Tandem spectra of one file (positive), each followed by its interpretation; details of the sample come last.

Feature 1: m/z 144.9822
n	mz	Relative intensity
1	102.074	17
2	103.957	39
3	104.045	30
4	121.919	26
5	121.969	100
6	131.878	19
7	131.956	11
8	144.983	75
Reads as inorganic or metal-containing ion. Retention 572 s.

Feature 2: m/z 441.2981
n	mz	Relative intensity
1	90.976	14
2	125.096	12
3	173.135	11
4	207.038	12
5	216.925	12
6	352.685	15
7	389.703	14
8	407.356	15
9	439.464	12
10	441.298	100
Ion formula probably C26H42NaO4+. This ion alone may not settle the call. Much of the strong signal is not assigned to this ion. Retention 547 s.

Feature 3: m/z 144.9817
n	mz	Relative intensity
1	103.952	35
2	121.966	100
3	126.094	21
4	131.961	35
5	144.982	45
Ion formula probably C5H2N2NaS+. A better scan would help confirm this. Much of the strong signal is not assigned to this ion. Retention 560 s.

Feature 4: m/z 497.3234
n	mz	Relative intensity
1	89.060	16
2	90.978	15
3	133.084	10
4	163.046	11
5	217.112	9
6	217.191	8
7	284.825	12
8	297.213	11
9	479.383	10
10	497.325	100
Ion formula probably C29H46NaO5+. This ion alone may not settle the call. Retention 547 s.

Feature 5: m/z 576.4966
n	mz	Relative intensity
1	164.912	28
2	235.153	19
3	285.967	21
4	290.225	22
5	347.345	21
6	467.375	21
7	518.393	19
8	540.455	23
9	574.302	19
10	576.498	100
Ion formula probably C34H67NNaO4+. This ion alone may not settle the call. Much of the strong signal is not assigned to this ion. Retention 561 s.

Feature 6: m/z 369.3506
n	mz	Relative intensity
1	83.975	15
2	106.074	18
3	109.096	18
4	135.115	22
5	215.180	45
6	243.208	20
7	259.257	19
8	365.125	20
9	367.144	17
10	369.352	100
Ion formula probably C27H45+. This spectrum alone may not be enough to confirm it. Much of the strong signal is not assigned to this ion. Retention 547 s.

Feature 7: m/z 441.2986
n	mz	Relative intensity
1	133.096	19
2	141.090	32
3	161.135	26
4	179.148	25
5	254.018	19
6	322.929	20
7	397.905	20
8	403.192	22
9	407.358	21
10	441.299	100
Ion formula probably C26H42NaO4+. This ion alone may not settle the call. Much of the strong signal is not assigned to this ion. Retention 544 s.

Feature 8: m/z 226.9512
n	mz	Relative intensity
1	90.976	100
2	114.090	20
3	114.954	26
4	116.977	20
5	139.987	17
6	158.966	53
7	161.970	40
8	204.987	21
Reads as inorganic or metal-containing ion. A better scan would help confirm this. Retention 573 s.

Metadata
Source: Homo sapiens
MS platform: maXis
Time: week 8.5
Method: C18 positive ESI, maXis Q-TOF
Treatment: personal products resumed
Clinical group: healthy
Material: skin swab, Face
Study: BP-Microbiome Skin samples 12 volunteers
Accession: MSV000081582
